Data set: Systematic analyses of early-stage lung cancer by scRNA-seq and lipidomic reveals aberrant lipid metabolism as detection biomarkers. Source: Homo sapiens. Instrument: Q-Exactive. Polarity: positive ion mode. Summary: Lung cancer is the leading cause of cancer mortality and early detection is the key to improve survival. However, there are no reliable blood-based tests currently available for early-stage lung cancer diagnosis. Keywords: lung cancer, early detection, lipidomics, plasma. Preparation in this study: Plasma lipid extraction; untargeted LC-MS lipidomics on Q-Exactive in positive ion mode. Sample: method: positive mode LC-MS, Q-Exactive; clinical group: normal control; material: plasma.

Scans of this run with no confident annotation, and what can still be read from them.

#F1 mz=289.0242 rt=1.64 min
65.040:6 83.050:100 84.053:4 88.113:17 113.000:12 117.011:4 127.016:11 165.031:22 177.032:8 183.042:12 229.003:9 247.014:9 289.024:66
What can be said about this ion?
Tentatively COP1(=O)OCC2(CO1)COP(=O)(OC)OC2 or a related isomer (C7H14O8P2, [M+H]+). (p = 0.52).
Peak formulas, by exact mass: 65.040 C5H5+; 83.050 C5H7O+; 113.000 CH6O4P+; 127.016 C2H8O4P+; 165.031 C5H10O4P+; 177.032 C6H10O4P+; 183.042 C5H12O5P+; 229.003 C5H11O6P2+ loss of C2H4O2; 247.014 C5H13O7P2+ loss of C2H2O; 289.024 C7H15O8P2+ (precursor)
Structure candidates for C7H14O8P2 [M+H]+, most likely first: COP1(=O)OCC2(CO1)COP(=O)(OC)OC2, p=0.40; not listed, p=0.60

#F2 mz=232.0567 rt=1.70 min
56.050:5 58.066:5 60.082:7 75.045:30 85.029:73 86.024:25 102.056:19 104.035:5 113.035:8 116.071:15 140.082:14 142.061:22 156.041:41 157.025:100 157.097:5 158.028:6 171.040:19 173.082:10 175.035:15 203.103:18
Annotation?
Best ion formula, uncertain: C7H10N3O6+. (p = 0.51).
Peak formulas, by exact mass: 56.050 C3H6N+; 58.066 C3H8N+; 75.045 C3H7O2+; 85.029 C4H5O2+; 86.024 C3H4NO2+; 102.056 C4H8NO2+; 104.035 C3H6NO3+; 113.035 C4H5N2O2+; 116.071 C5H10NO2+; 142.061 C5H8N3O2+ loss of C2H2O4; 156.041 C5H6N3O3+ loss of C2H4O3; 157.025 C5H5N2O4+ loss of C2H5NO2; 171.040 C6H7N2O4+ loss of CH3NO2; 175.035 C5H7N2O5+ loss of C2H3NO

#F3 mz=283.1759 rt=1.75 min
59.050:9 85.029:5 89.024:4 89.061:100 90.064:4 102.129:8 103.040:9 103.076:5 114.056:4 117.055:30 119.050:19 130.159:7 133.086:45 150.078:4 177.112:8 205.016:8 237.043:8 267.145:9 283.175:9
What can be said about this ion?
Tentatively Hexaethylene glycol, OCCOCCOCCOCCOCCOCCO (C12H26O7, [M+H]+). (p = 0.56).
Peak formulas, by exact mass: 59.050 C3H7O+; 85.029 C4H5O2+; 89.024 C3H5O3+; 89.061 C4H9O2+; 103.040 C4H7O3+; 103.076 C5H11O2+; 117.055 C5H9O3+; 119.050 C8H7O+; 133.086 C6H13O3+; 177.112 C8H17O4+; 267.145 C11H23O7+ loss of CH4; 283.175 C12H27O7+ (precursor)
Structure candidates for C12H26O7 [M+H]+, most likely first: Hexaethylene glycol, OCCOCCOCCOCCOCCOCCO, p=0.56; not listed, p=0.44

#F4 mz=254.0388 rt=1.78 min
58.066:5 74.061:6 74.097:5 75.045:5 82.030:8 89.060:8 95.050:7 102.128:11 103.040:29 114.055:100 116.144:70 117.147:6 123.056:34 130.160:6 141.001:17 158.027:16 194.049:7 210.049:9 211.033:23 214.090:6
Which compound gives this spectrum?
Neutral losses: HNCO to 211.033. By mass alone: 103.040 C4H7O3+, 74.061 C3H8NO+.

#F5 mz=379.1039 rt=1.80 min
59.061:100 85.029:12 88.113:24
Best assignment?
Formula candidates: C19H15N4O5+, score 0.13. By mass alone: 88.113 C5H14N+, 85.029 C4H5O2+, 59.061 C2H7N2+.

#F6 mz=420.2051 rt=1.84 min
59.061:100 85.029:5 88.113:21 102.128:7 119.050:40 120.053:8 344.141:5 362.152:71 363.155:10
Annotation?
By mass alone: 102.128 C6H16N+, 88.113 C5H14N+, 59.061 C2H7N2+.

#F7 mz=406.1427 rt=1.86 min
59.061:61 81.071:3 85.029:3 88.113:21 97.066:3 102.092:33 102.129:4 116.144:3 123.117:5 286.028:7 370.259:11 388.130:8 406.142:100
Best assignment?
By mass alone: 123.117 C9H15+, 102.129 C6H16N+, 88.113 C5H14N+, 81.071 C6H9+, 59.061 C2H7N2+.

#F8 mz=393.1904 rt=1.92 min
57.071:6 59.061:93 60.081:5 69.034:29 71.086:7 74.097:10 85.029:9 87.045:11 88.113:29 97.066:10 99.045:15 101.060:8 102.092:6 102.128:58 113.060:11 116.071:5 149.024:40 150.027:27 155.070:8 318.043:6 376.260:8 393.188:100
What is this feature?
By mass alone: 116.071 C5H10NO2+, 102.128 C6H16N+, 88.113 C5H14N+, 87.045 C4H7O2+, 85.029 C4H5O2+, 74.097 C4H12N+, 71.086 C5H11+, 60.081 C3H10N+, 59.061 C2H7N2+, 57.071 C4H9+.

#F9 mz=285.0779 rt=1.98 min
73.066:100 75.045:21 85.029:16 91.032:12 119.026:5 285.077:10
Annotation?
By mass alone: 85.029 C4H5O2+, 75.045 C3H7O2+.

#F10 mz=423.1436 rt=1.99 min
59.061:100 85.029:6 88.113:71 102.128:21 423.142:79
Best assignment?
Best ion formula, uncertain: C22H24NaO7+. This ion alone may not settle the call. Much of the strong signal is not assigned to this ion.

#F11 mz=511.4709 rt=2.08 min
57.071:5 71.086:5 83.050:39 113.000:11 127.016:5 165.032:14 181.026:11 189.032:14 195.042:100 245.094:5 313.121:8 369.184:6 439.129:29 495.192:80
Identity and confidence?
Composition C32H63O4+; not identified further. A better scan would help confirm this.

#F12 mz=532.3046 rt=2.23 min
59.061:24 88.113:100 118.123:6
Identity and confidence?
By mass alone: 118.123 C6H16NO+, 88.113 C5H14N+, 59.061 C2H7N2+.

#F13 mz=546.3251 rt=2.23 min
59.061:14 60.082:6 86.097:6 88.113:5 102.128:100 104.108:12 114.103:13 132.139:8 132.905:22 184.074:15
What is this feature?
By mass alone: 132.139 C7H18NO+, 104.108 C5H14NO+, 102.128 C6H16N+, 88.113 C5H14N+, 86.097 C5H12N+, 60.082 C3H10N+, 59.061 C2H7N2+.

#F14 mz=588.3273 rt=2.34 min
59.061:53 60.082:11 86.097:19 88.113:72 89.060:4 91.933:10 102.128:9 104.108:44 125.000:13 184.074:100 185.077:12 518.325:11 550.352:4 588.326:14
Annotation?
By mass alone: 104.108 C5H14NO+, 102.128 C6H16N+, 88.113 C5H14N+, 86.097 C5H12N+, 60.082 C3H10N+, 59.061 C2H7N2+. Often a marker: 104.108 (choline); isomers are possible.

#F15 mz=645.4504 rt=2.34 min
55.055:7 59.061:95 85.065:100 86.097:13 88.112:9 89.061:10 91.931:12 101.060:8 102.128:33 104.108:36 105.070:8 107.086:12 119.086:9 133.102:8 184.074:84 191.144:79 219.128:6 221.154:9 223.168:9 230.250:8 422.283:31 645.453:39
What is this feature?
By mass alone: 119.086 C9H11+, 107.086 C8H11+, 104.108 C5H14NO+, 102.128 C6H16N+, 89.061 C4H9O2+, 88.112 C5H14N+, 86.097 C5H12N+, 59.061 C2H7N2+, 55.055 C4H7+. Often a marker: 104.108 (choline); isomers are possible.

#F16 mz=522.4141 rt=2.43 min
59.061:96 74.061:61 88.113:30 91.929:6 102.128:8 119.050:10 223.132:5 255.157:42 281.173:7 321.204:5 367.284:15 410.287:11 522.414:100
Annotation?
By mass alone: 102.128 C6H16N+, 88.113 C5H14N+, 74.061 C3H8NO+, 59.061 C2H7N2+.

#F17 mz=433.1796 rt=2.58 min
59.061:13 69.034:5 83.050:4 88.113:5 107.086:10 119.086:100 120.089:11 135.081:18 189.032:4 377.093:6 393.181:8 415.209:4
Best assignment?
Formula candidates: C22H29N2O5S+, score 0.18. By mass alone: 119.086 C9H11+, 107.086 C8H11+, 59.061 C2H7N2+.

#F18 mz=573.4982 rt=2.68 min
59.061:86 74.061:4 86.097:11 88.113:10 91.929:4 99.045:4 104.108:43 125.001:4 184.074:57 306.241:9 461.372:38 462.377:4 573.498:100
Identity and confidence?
By mass alone: 104.108 C5H14NO+, 88.113 C5H14N+, 86.097 C5H12N+, 59.061 C2H7N2+. Often a marker: 104.108 (choline); isomers are possible.

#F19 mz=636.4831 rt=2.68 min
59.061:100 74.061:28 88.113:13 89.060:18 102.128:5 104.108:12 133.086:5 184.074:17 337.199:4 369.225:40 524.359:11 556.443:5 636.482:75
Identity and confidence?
By mass alone: 104.108 C5H14NO+, 89.060 C4H9O2+, 88.113 C5H14N+, 74.061 C3H8NO+, 59.061 C2H7N2+. Often a marker: 89.060 (polyethylene glycol unit); isomers are possible.

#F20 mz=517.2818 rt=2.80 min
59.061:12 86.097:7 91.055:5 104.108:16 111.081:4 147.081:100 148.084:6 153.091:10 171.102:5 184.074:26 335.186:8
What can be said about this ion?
Ion C29H41O8+, likely [M+H]+ of C29H40O8; structure open. (p = 0.82).
Peak formulas, by exact mass: 91.055 C7H7+; 111.081 C7H11O+; 147.081 C10H11O+; 153.091 C9H13O2+; 171.102 C9H15O3+; 335.186 C19H27O5+

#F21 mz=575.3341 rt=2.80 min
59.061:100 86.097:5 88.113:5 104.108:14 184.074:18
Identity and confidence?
By mass alone: 104.108 C5H14NO+, 59.061 C2H7N2+.

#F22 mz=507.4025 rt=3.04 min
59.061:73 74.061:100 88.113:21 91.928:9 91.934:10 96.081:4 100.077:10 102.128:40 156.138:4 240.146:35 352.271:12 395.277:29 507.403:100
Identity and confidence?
Formula candidates: C26H55N2O7+, score 0.08. By mass alone: 102.128 C6H16N+, 88.113 C5H14N+, 74.061 C3H8NO+, 59.061 C2H7N2+.
